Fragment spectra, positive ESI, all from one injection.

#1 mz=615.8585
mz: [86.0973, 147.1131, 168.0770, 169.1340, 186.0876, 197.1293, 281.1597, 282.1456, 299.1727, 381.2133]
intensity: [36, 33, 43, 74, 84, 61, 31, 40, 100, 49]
Low-mass fragments fit 169.1340 C9H17N2O+, 168.0770 C7H10N3O2+, 147.1131 C6H15N2O2+. Retention 4.6 min.

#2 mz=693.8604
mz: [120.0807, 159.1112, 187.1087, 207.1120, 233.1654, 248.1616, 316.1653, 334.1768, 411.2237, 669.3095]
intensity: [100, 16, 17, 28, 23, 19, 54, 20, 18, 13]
Low-mass fragments fit 120.0807 C8H10N+. Commonly read as 120.0807 (phenylalanine immonium), though other structures fit. Retention 4.7 min.

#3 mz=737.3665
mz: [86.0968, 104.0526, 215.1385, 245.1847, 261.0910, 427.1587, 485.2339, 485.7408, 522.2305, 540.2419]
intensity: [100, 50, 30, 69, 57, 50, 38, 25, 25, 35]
Low-mass fragments fit 86.0968 C5H12N+. Commonly read as 86.0968 (leucine or isoleucine immonium), though other structures fit. Retention 4.8 min.

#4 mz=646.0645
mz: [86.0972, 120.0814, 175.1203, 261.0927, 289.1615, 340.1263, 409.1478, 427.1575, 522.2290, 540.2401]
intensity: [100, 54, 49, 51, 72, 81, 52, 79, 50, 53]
Low-mass fragments fit 120.0814 C8H10N+. Commonly read as 120.0814 (phenylalanine immonium), though other structures fit. Retention 4.8 min.

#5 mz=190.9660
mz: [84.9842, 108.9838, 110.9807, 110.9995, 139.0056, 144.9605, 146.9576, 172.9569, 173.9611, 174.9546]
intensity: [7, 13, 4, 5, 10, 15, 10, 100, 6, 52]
Likely formula C7H4Cl2O2 ([M+H]+, ion C7H5Cl2O2+). Retention 5.0 min.

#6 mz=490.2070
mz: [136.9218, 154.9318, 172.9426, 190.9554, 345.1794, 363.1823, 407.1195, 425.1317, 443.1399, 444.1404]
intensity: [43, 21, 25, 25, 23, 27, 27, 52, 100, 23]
Best ion formula, uncertain: C25H32NO9+. A better scan would help confirm this. Some main peaks are unassigned, so the spectrum may be mixed. Retention 5.0 min.

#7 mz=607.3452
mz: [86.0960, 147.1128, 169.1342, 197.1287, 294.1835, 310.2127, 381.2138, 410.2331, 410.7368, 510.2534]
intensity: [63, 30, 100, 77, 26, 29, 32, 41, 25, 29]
Low-mass fragments fit 169.1342 C9H17N2O+, 147.1128 C6H15N2O2+, 86.0960 C5H12N+. Commonly read as 86.0960 (leucine or isoleucine immonium), though other structures fit. Retention 5.1 min.

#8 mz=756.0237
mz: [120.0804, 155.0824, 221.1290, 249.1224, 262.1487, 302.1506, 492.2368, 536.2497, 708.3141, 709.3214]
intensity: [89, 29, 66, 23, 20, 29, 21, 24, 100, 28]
Low-mass fragments fit 120.0804 C8H10N+. Commonly read as 120.0804 (phenylalanine immonium), though other structures fit. Retention 5.1 min.

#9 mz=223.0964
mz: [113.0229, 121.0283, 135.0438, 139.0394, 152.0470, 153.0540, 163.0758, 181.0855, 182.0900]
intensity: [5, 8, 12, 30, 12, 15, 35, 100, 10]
Composition C12H15O4+; not identified further. Likely class: Fatty Acyls. Estimated probability 1.00. Retention 5.2 min.
Peak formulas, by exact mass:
- 113.0229 C5H5O3+ (loss of C7H10O)
- 121.0283 C7H5O2+ (loss of C5H10O2)
- 135.0438 C8H7O2+ (loss of C4H8O2)
- 139.0394 C7H7O3+ (loss of C5H8O)
- 152.0470 C8H8O3+•
- 153.0540 C8H9O3+ (loss of C4H6O)
- 163.0758 C10H11O2+ (loss of C2H4O2)
- 181.0855 C10H13O3+ (loss of C2H2O)
Possible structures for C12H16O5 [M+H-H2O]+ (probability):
- CMPF, CCCc1oc(CCC(=O)O)c(C(=O)O)c1C: 0.30
- none of these: 0.70

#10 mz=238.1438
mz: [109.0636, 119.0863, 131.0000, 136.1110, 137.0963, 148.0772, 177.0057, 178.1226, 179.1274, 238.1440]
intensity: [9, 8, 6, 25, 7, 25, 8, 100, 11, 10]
Likely formula C13H19NO3 ([M+H]+, ion C13H20NO3+). A better scan would help confirm this. Estimated probability 0.82. Retention 5.5 min.
Peak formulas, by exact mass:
- 119.0863 C9H11+ (loss of C4H9NO3)
- 137.0963 C9H13O+ (loss of C4H7NO2)
- 178.1226 C11H16NO+ (loss of C2H4O2)
- 238.1440 precursor

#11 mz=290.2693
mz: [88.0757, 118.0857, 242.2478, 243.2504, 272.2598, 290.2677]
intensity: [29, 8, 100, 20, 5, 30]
Best ion formula, uncertain: C16H36NO3+. Estimated probability 0.50. Retention 5.8 min.
Peak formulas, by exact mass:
- 88.0757 C4H10NO+
- 118.0857 C5H12NO2+ (loss of C11H24O)
- 242.2478 C15H32NO+ (loss of CH4O2)
- 290.2677 precursor
Possible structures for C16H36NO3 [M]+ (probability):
- dodecyl-hydroxy-bis(2-hydroxyethyl)azanium, CCCCCCCCCCCC[N+](O)(CCO)CCO: 0.43
- none of these: 0.57

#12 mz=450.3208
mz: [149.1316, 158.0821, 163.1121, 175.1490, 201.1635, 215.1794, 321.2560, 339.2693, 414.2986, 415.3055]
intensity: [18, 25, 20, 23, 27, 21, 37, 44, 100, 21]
Composition C26H44NO5+; not identified further. Likely class: Steroids and steroid derivatives. Estimated probability 1.00. Retention 5.9 min.
Peak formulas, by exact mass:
- 149.1316 C11H17+
- 158.0821 C7H12NO3+
- 163.1121 C11H15O+
- 175.1490 C13H19+
- 201.1635 C15H21+
- 215.1794 C16H23+
- 339.2693 C24H35O+ (loss of C2H9NO4)

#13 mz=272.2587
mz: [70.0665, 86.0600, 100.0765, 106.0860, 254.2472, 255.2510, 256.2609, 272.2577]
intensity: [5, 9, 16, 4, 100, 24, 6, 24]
Likely formula C16H33NO2 ([M+H]+, ion C16H34NO2+). Estimated probability 0.80. Retention 5.9 min.
Peak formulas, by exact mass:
- 86.0600 C4H8NO+ (loss of C12H26O)
- 100.0765 C5H10NO+ (loss of C11H24O)
- 106.0860 C4H12NO2+ (loss of C12H22)
- 254.2472 C16H32NO+ (loss of H2O)
- 272.2577 precursor
Possible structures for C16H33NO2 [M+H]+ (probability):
- CCCCCCCCCCCCN1CCOC(O)C1 (in silico): 0.11
- none of these: 0.89

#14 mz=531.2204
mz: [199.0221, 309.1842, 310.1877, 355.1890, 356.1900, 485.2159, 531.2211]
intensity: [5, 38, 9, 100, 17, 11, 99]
Likely formula C26H36O10 ([M+Na]+, ion C26H36NaO10+). Estimated probability 0.90. Retention 6.0 min.
Peak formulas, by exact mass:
- 199.0221 C6H8NaO6+
- 309.1842 C21H25O2+
- 355.1890 C20H28NaO4+ (loss of C6H8O6)
- 485.2159 C25H34NaO8+ (loss of CH2O2)
- 531.2211 precursor

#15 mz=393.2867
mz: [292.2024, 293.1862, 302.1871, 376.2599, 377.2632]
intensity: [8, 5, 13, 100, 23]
[M+NH4]+ of C21H33N3O3; best candidate, uncertain: CC(C)(C)C(=O)Nc1cc(NC(=O)C(C)(C)C)cc(NC(=O)C(C)(C)C)c1. Likely class: Benzene and substituted derivatives. Estimated probability 0.67. Retention 6.1 min.
Peak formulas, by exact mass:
- 292.2024 C16H26N3O2+ (loss of C5H11NO)
- 293.1862 C16H25N2O3+ (loss of C5H12N2)
- 302.1871 C19H26O3+•
- 376.2599 C21H34N3O3+ (loss of NH3)
Possible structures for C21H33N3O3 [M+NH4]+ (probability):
- CC(C)(C)C(=O)Nc1cc(NC(=O)C(C)(C)C)cc(NC(=O)C(C)(C)C)c1: 0.67
- N-[3,5-bis(2-methylbutanoylamino)phenyl]-2-methylbutanamide, CCC(C)C(=O)Nc1cc(NC(=O)C(C)CC)cc(NC(=O)C(C)CC)c1: 0.05
- none of these: 0.28

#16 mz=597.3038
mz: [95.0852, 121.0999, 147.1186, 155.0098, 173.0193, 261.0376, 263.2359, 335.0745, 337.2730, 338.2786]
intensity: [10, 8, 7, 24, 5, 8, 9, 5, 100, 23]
A weak lead: LPI 18:2, C27H49O12P, [M+H]+. Estimated probability 0.66. Retention 6.7 min.
Peak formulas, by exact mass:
- 95.0852 C7H11+
- 155.0098 C3H8O5P+
- 261.0376 C6H14O9P+
- 335.0745 C9H20O11P+
- 337.2730 C21H37O3+

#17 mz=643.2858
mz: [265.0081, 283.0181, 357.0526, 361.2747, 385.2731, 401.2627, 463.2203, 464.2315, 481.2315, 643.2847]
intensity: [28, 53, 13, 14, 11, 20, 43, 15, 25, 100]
A weak lead: LPI 20:4, C29H49O12P, [M+Na]+. Estimated probability 0.55. Retention 6.7 min.
Peak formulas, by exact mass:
- 265.0081 C6H11NaO8P+
- 283.0181 C6H13NaO9P+
- 361.2747 C23H37O3+
- 464.2315 C23H38NaO6P+•
- 481.2315 C23H39NaO7P+ (loss of C6H10O5)

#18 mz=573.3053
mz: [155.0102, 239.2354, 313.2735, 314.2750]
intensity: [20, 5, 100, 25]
Probably LPI 16:0, C25H49O12P, as [M+H]+. Estimated probability 0.89. Retention 6.9 min.
Peak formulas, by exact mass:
- 155.0102 C3H8O5P+
- 313.2735 C19H37O3+

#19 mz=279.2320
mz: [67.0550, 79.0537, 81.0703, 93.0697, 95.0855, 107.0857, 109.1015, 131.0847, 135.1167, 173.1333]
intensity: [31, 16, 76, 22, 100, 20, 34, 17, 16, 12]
Probably FA 18:3, C18H30O2, as [M+H]+. Estimated probability 0.81. Retention 7.1 min.
Peak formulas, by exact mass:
- 67.0550 C5H7+
- 79.0537 C6H7+
- 81.0703 C6H9+ (loss of C12H22O2)
- 93.0697 C7H9+ (loss of C11H22O2)
- 95.0855 C7H11+ (loss of C11H20O2)
- 107.0857 C8H11+ (loss of C10H20O2)
- 109.1015 C8H13+ (loss of C10H18O2)
- 131.0847 C10H11+ (loss of C8H20O2)
- 135.1167 C10H15+ (loss of C8H16O2)

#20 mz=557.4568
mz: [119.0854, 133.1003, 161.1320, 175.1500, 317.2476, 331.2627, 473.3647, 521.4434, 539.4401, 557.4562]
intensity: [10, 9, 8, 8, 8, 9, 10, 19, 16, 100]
Best ion formula, uncertain: C36H61O4+. Retention 7.1 min.

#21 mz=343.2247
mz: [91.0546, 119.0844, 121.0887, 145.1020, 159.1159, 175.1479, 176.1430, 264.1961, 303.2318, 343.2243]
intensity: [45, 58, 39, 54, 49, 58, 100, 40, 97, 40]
Best ion formula, uncertain: C20H32NaO3+. A better scan would help confirm this. Retention 7.3 min.

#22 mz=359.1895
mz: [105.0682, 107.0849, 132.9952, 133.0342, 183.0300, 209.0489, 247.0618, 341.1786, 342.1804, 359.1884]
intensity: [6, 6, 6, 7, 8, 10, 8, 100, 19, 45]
Mass differences fit H2O to 341.1786. Low-mass fragments fit 107.0849 C8H11+. Retention 7.3 min.

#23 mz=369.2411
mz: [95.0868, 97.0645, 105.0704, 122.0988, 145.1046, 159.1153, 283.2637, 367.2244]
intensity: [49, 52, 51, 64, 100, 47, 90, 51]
Best ion formula, uncertain: C22H34NaO3+. This ion alone may not settle the call. Retention 7.4 min.

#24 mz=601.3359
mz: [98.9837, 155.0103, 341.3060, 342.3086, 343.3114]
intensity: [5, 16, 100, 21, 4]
Probably LPI 18:0, C27H53O12P, as [M+H]+. Estimated probability 0.78. Retention 7.5 min.
Peak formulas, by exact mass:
- 98.9837 H4O4P+
- 155.0103 C3H8O5P+
- 341.3060 C21H41O3+

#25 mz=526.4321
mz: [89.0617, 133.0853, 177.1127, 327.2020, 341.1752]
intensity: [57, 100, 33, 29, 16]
Best ion formula, uncertain: C27H60NO8+. Likely class: Organooxygen compounds. Estimated probability 0.89. Retention 8.1 min.
Peak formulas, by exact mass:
- 327.2020 C14H31O8+ (loss of C13H29N)
Possible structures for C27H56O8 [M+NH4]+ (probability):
- CCCCCCCCCCCCCOCCOCCOCCOCCOCCOCCOCCO: 0.23
- none of these: 0.77

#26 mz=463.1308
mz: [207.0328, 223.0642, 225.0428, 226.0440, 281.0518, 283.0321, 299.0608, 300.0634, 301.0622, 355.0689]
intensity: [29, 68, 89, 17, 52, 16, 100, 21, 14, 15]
No annotation. Retention 8.3 min.

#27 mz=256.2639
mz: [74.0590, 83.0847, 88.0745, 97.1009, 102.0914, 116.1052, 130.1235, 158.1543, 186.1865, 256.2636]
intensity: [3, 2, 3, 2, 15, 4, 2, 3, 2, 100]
Likely formula C16H33NO ([M+H]+, ion C16H34NO+). A better scan would help confirm this. Estimated probability 0.85. Retention 8.3 min.
Peak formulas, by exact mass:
- 83.0847 C6H11+ (loss of C10H23NO)
- 97.1009 C7H13+ (loss of C9H21NO)
- 102.0914 C5H12NO+ (loss of C11H22)
- 130.1235 C7H16NO+ (loss of C9H18)
- 158.1543 C9H20NO+ (loss of C7H14)
- 256.2636 precursor
Possible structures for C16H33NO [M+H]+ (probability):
- Palmitamide, CCCCCCCCCCCCCCCC(N)=O: 0.29
- none of these: 0.71

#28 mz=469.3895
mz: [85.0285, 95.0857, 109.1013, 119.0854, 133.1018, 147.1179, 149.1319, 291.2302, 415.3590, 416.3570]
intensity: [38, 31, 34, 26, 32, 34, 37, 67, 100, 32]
Best ion formula, uncertain: C28H53O5+. A better scan would help confirm this. Estimated probability 0.69. Retention 8.9 min.
Peak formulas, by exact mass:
- 85.0285 C4H5O2+
- 95.0857 C7H11+
- 109.1013 C8H13+
- 119.0854 C9H11+
- 133.1018 C10H13+
- 147.1179 C11H15+
- 149.1319 C11H17+
- 415.3590 C28H47O2+ (loss of 3 H2O)

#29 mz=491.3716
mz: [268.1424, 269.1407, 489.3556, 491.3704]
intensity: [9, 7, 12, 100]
Best ion formula, uncertain: C28H52NaO5+. This ion alone may not settle the call. Retention 8.9 min.

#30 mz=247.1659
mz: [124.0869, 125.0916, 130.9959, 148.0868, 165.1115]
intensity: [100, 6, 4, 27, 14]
Best ion formula, uncertain: C12H19N6+. Estimated probability 0.74. Retention 8.9 min.
Peak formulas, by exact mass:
- 124.0869 C6H10N3+ (loss of C6H9N3)
- 148.0868 C8H10N3+ (loss of C4H9N3)

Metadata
Source: Homo sapiens
Acquired on: maXis
This injection: clinical group: HIV+, Never MDD; aids status: non-AIDS; material: blood plasma
Data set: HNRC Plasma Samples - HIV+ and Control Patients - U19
